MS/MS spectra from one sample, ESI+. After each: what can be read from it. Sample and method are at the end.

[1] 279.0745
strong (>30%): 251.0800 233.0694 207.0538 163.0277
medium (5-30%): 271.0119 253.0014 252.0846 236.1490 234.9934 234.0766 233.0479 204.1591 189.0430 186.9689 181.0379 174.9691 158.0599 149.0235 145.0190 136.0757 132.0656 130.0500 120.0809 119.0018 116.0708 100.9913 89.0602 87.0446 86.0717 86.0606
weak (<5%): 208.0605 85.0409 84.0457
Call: Mass differences fit CO to 251.0800, CH2O2 to 233.0694. By mass alone: 132.0656 C5H10NO3+, 130.0500 C5H8NO3+, 120.0809 C8H10N+, 116.0708 C5H10NO2+, 89.0602 C4H9O2+, 87.0446 C4H7O2+, 86.0606 C4H8NO+. Often a marker: 120.0809 (phenylalanine immonium); isomers are possible. Candidate ion formulas, none certain: C10H16ClN2O5+, score 0.12; C9H16N2O6P+, score 0.11. Retention time: 0.6 min.

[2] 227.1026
strong (>30%): 116.0708 [C5H10NO2+] 84.0449 [C4H6NO+]
medium (5-30%): 209.0933 [C10H13N2O3+ loss of H2O] 181.0974 [C9H13N2O2+ loss of CH2O2] 181.0491 [C9H9O4+ loss of CH6N2] 169.0856 [C9H13O3+ loss of CH2N2O] 167.0701 [C9H11O3+ loss of CH4N2O] 131.9742 117.0743 113.9639
weak (<5%): 90.9483 87.0445 [C4H7O2+]
Call: [M+H]+ of C10H14N2O4; a weak lead is PyroGlu-Pro, O=C1CCC(C(=O)N2CCCC2C(=O)O)N1 or something close to it. Class: Carboxylic acids and derivatives. Retention time: 0.6 min.

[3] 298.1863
strong (>30%): 253.1281 [C10H21O7+ loss of C2H7N] 239.1499 [C10H23O6+ loss of C2H5NO] 235.1177 [C10H19O6+ loss of C2H9NO] 219.1221 [C10H19O5+ loss of C2H9NO2] 207.1225 [C9H19O5+ loss of C3H9NO2] 164.0709 133.0859 131.0703 [C6H11O3+] 103.0394 [C4H7O3+] 89.0602 [C4H9O2+] 87.0446 [C4H7O2+]
medium (5-30%): 282.1406 282.1072 275.0249 257.0138 254.1353 237.1356 215.0033 193.0515 177.1130 166.0742 152.0586 151.0982 147.0667 136.0629 132.1018 121.0866 [C5H13O3+] 119.0618 116.0720 114.0673 109.0658 [C7H9O+] 99.0453 97.0295 [C5H5O2+] 95.0503 [C6H7O+] 85.0297 84.0454
Call: Ion formula probably C12H28NO7+. Retention time: 0.7 min.

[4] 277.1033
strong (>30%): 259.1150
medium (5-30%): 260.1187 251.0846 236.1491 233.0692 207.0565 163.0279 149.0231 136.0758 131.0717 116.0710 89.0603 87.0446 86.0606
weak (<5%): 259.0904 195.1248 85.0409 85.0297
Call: By mass alone: 116.0710 C5H10NO2+, 89.0603 C4H9O2+, 87.0446 C4H7O2+, 86.0606 C4H8NO+. Retention time: 0.7 min.

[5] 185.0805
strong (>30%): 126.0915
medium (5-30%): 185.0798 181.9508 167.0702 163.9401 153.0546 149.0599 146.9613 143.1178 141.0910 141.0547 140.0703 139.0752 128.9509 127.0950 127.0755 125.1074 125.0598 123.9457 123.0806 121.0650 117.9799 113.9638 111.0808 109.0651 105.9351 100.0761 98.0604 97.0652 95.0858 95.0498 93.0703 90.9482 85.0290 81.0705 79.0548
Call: Ion C9H13O4+, likely [M+H]+ of C9H12O4; structure open. Some main peaks are unassigned, so the spectrum may be mixed. Retention time: 0.8 min.

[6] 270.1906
strong (>30%): 253.1315 247.0268 239.1483 [C10H23O6+ loss of CH5N] 227.1754 175.0966 [C8H15O4+ loss of C3H13NO2] 165.0567 133.0860 103.0394 [C4H7O3+] 89.0602 [C4H9O2+] 87.0446 [C4H7O2+]
medium (5-30%): 270.1945 [C11H28NO6+ precursor] 254.1424 253.0721 249.0433 239.0920 235.1212 231.0310 229.0188 219.1241 211.1471 209.1672 208.0984 207.1237 [C9H19O5+ loss of C2H9NO] 200.0162 161.0132 147.0664 132.1018 131.0719 121.0874 119.0612 116.0716 114.0675 97.0658 [C6H9O+] 90.9486 83.0504 81.0706 [C6H9+]
Call: Ion formula probably C11H28NO6+. Retention time: 0.8 min.

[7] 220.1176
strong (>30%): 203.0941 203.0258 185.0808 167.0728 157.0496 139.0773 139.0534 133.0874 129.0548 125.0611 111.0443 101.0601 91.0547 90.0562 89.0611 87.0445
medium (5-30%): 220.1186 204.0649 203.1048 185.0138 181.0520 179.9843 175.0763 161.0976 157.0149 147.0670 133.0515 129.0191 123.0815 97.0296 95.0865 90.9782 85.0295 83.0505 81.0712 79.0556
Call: The ion is C9H18NO5+. Retention time: 0.9 min.

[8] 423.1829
strong (>30%): 423.1833 [C16H32NaO11+ precursor] 261.1307 [C10H22NaO6+]
medium (5-30%): 291.0899 277.1005 262.1382 139.0391 [C7H7O3+] 123.0453
Call: Ion C16H32NaO11+, likely [M+Na]+ of C16H32O11; structure open. Retention time: 0.9 min.

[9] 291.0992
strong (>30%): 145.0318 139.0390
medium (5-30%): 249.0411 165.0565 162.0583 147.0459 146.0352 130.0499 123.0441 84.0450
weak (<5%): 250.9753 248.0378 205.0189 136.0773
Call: By mass alone: 130.0499 C5H8NO3+, 123.0441 C7H7O2+, 84.0450 C4H6NO+. Often a marker: 84.0450 (glutamate or glutamine fragment); isomers are possible. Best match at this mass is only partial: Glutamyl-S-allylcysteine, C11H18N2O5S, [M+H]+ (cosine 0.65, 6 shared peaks). Retention time: 0.9 min.

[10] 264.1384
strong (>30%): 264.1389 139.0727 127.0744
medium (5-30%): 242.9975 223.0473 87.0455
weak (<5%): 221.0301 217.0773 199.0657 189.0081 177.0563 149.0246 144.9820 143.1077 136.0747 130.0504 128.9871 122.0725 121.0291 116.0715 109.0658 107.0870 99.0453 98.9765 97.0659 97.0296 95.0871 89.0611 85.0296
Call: By mass alone: 130.0504 C5H8NO3+, 116.0715 C5H10NO2+. Retention time: 1.0 min.

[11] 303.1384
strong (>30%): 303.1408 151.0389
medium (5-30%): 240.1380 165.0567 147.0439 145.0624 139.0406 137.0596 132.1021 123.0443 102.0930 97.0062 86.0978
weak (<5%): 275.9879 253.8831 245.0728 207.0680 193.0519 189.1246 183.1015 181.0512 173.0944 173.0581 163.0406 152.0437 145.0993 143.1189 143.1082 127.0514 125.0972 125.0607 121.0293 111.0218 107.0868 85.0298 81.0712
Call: By mass alone: 143.1189 C7H15N2O+, 132.1021 C6H14NO2+, 125.0607 C7H9O2+, 123.0443 C7H7O2+. Retention time: 1.0 min.

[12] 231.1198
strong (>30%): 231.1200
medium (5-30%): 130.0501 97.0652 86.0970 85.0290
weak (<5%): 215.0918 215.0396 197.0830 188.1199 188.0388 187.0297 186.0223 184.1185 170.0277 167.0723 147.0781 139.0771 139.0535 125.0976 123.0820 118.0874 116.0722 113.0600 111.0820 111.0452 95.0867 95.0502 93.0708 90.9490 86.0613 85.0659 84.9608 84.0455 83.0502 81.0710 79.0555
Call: By mass alone: 93.0708 C7H9+. Retention time: 1.0 min.

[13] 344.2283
strong (>30%): 175.0990 [C11H13NO+•] 87.0445 [C4H7O2+]
medium (5-30%): 327.2067 326.2238 302.1601 263.1530 182.0545 136.0774 133.0860 131.0720 114.0926 102.0917 89.0611 85.0295 [C4H5O2+]
weak (<5%): 181.0508 169.0513 163.0771 86.0975
Call: Ion formula probably C14H34NO8+. Another ion of the same compound would help confirm this. Retention time: 1.1 min.

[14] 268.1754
strong (>30%): 253.1280 235.1174 207.1259 133.0859 121.0861 [C5H13O3+] 103.0393 [C4H7O3+] 89.0602 [C4H9O2+] 87.0446 [C4H7O2+]
medium (5-30%): 265.0096 251.1288 251.0919 245.0113 244.8893 234.9033 216.8922 212.1202 207.1041 163.0980 151.0979 147.0650 [C6H11O4+] 136.0632 134.0619 131.0706 [C6H11O3+] 119.0618 114.0675 103.0769
weak (<5%): 252.1275 201.0232 195.1245 121.0667 95.0866 [C7H11+] 93.0712 83.0866 81.0711
Call: Ion C11H26NO6+, likely [M+NH4]+ of C11H22O6; structure open. Retention time: 1.2 min.

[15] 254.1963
strong (>30%): 239.1488 133.0860 89.0602 [C4H9O2+]
medium (5-30%): 213.9262 209.1415 177.1149 151.0987 131.0721 103.0757 [C5H11O2+] 99.0454 87.0446 [C4H7O2+]
weak (<5%): 239.1265 195.1255 95.0505
Call: Ion formula probably C11H28NO5+. Retention time: 1.3 min.

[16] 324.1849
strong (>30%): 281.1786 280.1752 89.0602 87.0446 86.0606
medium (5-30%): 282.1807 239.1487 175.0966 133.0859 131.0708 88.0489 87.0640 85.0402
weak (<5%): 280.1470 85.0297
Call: Mass differences fit HNCO to 281.1786. By mass alone: 131.0708 C6H11O3+, 89.0602 C4H9O2+, 87.0446 C4H7O2+, 86.0606 C4H8NO+, 85.0402 C3H5N2O+. Often a marker: 89.0602 (polyethylene glycol unit); isomers are possible. Retention time: 1.3 min.

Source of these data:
Source: Homo sapiens
MS platform: Q Exactive
Preparation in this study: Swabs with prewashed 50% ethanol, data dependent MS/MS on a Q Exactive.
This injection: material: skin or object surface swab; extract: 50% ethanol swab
Title: MS Group 4 Person 4.1 through 4.4
